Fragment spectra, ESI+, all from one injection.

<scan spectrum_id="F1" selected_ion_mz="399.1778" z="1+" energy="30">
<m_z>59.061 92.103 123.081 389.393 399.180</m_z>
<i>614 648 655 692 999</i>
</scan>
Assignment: Tentative composition C21H28NaO6+. This ion alone may not settle the call. Much of the strong signal is not assigned to this ion. The spectrum may be mixed. Retention 287 s.

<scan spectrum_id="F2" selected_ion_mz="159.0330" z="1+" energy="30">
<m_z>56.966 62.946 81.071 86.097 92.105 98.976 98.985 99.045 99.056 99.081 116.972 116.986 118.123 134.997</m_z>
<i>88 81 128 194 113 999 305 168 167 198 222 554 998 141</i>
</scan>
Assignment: Mass differences fit C3H6 to 116.986. By mass alone: 99.056 C4H7N2O+. The spectrum may be mixed. Retention 288 s.

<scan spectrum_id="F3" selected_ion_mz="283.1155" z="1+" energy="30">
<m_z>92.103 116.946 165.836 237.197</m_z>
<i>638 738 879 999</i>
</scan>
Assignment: Tentative composition C12H20NaO6+. This ion alone may not settle the call. Much of the strong signal is not assigned to this ion. The spectrum may be mixed. Retention 291 s.

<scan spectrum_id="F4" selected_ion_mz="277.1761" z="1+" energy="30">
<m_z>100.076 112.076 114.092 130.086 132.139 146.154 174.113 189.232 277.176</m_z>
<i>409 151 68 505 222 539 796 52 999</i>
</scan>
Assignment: C12H25N2O5+; most likely C12H24N2O5 as [M+H]+. No structure assigned. Retention 292 s.
Peak formulas, by exact mass: 100.076: C5H10NO+; 112.076: C6H10NO+; 114.092: C6H12NO+; 130.086: C6H12NO2+; 132.139: C7H18NO+; 146.154: C8H20NO+; 174.113: C8H16NO3+; 277.176: C12H25N2O5+ precursor

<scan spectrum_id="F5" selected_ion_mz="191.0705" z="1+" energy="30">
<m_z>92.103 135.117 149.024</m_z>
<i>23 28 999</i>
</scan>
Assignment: Tentative composition C11H11O3+. Retention 295 s.
Chance of each structure for C11H12O4 [M+H-H2O]+: 0.14 2-propoxycarbonylbenzoic acid, CCCOC(=O)c1ccccc1C(=O)O; 0.86 none of these
Peak formulas, by exact mass: 149.024: C8H5O3+ loss of C3H6

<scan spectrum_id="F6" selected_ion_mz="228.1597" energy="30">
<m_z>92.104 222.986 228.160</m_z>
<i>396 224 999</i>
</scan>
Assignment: The ion is C12H22NO3+. This ion alone may not settle the call. The spectrum may be mixed. Retention 299 s.

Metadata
Organism: Homo sapiens
Mass spectrometer: Thermo Q Exactive Orbitrap
Run details: extract: methanol; method: positive ion mode, C18 reversed phase; strain: A375; material: melanoma cells; chromatography: Reversed phase; Phenomenex Kinetex C18 (30 x 2.1mm,1.7 um)
Title: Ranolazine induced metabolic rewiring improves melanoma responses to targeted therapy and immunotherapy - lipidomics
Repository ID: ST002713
